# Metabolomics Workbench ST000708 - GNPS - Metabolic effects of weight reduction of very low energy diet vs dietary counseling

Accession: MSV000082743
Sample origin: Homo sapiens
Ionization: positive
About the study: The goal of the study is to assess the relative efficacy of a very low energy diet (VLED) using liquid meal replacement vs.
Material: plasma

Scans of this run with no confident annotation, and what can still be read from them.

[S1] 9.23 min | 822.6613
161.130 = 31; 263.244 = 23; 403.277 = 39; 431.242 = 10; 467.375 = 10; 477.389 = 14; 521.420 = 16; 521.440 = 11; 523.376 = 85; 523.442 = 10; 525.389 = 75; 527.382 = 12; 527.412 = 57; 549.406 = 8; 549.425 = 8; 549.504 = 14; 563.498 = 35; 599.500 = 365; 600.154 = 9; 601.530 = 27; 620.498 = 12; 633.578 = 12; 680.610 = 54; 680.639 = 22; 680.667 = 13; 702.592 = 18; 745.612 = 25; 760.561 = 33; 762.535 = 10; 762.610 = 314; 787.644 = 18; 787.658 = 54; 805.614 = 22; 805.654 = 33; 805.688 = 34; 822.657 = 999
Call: Ion formula probably C52H88NO6+.

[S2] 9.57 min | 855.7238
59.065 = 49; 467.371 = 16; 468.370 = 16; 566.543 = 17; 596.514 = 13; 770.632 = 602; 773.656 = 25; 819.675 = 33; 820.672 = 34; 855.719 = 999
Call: Ion formula probably C54H96NO6+. The selected precursor is its M+1 isotope peak.

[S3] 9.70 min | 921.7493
221.081 = 76 (C12H13O4+); 295.102 = 52; 296.103 = 54; 369.112 = 60; 575.507 = 57; 576.517 = 133; 602.521 = 100; 603.531 = 510; 604.537 = 999; 606.569 = 50; 667.476 = 46; 765.642 = 40; 775.665 = 60; 886.791 = 501; 904.804 = 254; 918.809 = 55
Call: Ion formula probably C57H102NaO7+.

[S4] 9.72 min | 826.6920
161.131 = 23; 525.388 = 116 (C32H54NaO4+); 527.407 = 117 (C32H56NaO4+); 529.422 = 91; 603.530 = 588 (C37H72NaO4+); 809.665 = 7; 826.689 = 999 (precursor)
Call: Ion formula probably C50H93NNaO6+. This ion alone may not settle the call.

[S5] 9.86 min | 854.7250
311.236 = 13; 507.453 = 13; 509.456 = 106 (C32H61O4+); 522.481 = 10; 533.441 = 8; 535.503 = 31; 557.460 = 28; 581.451 = 41; 595.471 = 14; 597.455 = 18; 599.504 = 11; 623.491 = 15; 625.513 = 51; 625.557 = 17; 653.543 = 15; 771.649 = 63 (C49H87O6+ (C5H9N lost)); 772.647 = 768 (C48H86NO6+ (C6H10 lost)); 772.715 = 8; 819.639 = 13; 837.682 = 113; 854.716 = 999 (precursor)
Call: Ion formula probably C54H96NO6+. Likely class: Glycerolipids. This scan alone may not settle the call.

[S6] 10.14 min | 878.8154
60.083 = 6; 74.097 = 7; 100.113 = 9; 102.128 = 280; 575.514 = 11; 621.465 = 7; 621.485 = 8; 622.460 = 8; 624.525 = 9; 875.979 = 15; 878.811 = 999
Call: Ion formula probably C55H108NO6+. This scan alone may not settle the call.

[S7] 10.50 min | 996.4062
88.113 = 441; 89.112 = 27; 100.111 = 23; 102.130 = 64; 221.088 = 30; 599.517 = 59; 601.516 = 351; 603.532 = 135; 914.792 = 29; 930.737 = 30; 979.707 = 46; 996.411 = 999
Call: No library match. Formula: undetermined. Fragments with one fitting formula: 100.111 C6H14N+, 88.113 C5H14N+.

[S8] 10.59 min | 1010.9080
55.057 = 16; 60.082 = 8; 88.122 = 15; 100.108 = 21; 102.128 = 511; 127.087 = 12; 178.095 = 7; 551.501 = 61; 551.513 = 98; 577.518 = 88 (C37H69O4+); 578.516 = 63 (C36H68NO4+); 603.534 = 86 (C39H71O4+); 603.560 = 26; 824.755 = 90; 851.860 = 15; 856.739 = 112 (C54H98NO6+); 876.827 = 15; 950.785 = 32; 1010.923 = 999
Call: Ion formula probably C65H120NO6+. Likely class: Glycerolipids.

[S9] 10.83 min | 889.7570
239.238 = 11; 265.259 = 8; 267.274 = 11; 341.305 = 13 (C21H41O3+); 550.480 = 7; 551.497 = 18; 565.536 = 14 (C40H69O+); 575.706 = 9; 577.520 = 88 (C37H69O4+); 578.522 = 7; 579.532 = 121; 587.531 = 9; 588.528 = 12; 588.553 = 11; 589.553 = 33; 590.520 = 14; 590.551 = 30; 591.562 = 35; 592.560 = 20; 602.527 = 6; 603.511 = 6 (C40H68NaO2+); 603.636 = 6; 604.513 = 15; 604.540 = 9; 605.548 = 118; 606.533 = 7; 606.559 = 10; 607.554 = 14; 607.577 = 7 (C41H76NaO+); 616.568 = 18; 631.544 = 6 (C42H72NaO2+); 872.801 = 38; 878.783 = 10; 878.820 = 26; 878.866 = 12; 889.761 = 999 (precursor)
Call: Ion formula probably C57H102NaO5+.

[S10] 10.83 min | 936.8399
102.128 = 201; 321.258 = 24; 339.271 = 70; 563.538 = 999 (C37H71O3+); 587.538 = 29; 589.554 = 316 (C39H73O3+); 599.511 = 23; 637.552 = 373 (C43H73O3+); 639.572 = 88 (C43H75O3+); 649.517 = 79; 650.520 = 63; 651.528 = 96; 653.546 = 117 (C43H73O4+); 677.547 = 189; 679.557 = 107; 901.808 = 25; 919.810 = 647 (C61H107O5+ (NH3 lost))
Call: Ion formula probably C61H110NO5+.

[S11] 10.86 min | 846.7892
239.235 = 21; 240.272 = 19; 254.278 = 15; 254.293 = 31; 263.239 = 9; 365.262 = 15; 547.452 = 40; 547.471 = 20; 547.514 = 9; 549.486 = 98 (C35H65O4+); 549.517 = 17; 549.556 = 9; 561.453 = 18; 561.492 = 104; 561.509 = 53; 561.531 = 41; 563.499 = 122; 563.525 = 39; 565.536 = 18; 573.470 = 14; 573.498 = 55; 573.563 = 18; 575.504 = 876 (C37H67O4+); 577.527 = 35; 589.525 = 600; 603.503 = 14; 603.524 = 26; 603.552 = 38; 759.556 = 56; 829.752 = 50; 846.787 = 999 (precursor)
Call: Ion formula probably C54H104NO5+. This ion alone may not settle the call.

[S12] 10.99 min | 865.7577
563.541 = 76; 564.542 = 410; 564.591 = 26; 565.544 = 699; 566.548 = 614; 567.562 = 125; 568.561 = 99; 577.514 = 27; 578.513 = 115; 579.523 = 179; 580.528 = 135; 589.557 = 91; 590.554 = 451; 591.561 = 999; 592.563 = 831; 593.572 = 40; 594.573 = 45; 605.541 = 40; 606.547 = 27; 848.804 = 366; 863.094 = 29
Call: The ion is C55H102NaO5+. This ion alone may not settle the call.

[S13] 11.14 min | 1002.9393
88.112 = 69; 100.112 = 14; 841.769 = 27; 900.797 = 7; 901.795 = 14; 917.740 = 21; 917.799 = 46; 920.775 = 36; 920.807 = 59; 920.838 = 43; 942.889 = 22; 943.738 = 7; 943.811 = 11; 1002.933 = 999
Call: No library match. Formula: undetermined. Fragments with one fitting formula: 100.112 C6H14N+, 88.112 C5H14N+.

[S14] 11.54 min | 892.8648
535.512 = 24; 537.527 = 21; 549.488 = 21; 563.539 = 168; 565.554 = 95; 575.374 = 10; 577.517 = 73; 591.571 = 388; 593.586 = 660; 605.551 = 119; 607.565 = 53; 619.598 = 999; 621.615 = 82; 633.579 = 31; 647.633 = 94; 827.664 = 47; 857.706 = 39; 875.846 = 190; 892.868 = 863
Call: The ion is C57H114NO5+.

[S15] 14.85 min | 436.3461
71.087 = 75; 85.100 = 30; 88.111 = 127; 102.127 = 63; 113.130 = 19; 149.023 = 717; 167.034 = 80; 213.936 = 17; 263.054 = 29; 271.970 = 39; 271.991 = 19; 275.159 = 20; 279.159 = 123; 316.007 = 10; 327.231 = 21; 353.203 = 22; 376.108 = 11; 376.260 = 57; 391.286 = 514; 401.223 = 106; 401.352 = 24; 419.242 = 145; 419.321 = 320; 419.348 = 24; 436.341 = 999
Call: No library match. Formula: undetermined. Neutral losses: C2H7N to 391.286. Fragments with one fitting formula: 102.127 C6H16N+, 88.111 C5H14N+.

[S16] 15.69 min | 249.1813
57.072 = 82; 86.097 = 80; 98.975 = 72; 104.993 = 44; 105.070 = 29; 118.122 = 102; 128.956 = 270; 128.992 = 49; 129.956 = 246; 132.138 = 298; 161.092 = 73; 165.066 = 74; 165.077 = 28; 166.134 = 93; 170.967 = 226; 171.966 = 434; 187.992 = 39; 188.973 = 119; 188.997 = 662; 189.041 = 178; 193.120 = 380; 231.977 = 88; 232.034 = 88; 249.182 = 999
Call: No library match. Formula: undetermined. Fragments with one fitting formula: 161.092 C6H13N2O3+, 132.138 C7H18NO+, 118.122 C6H16NO+, 86.097 C5H12N+.
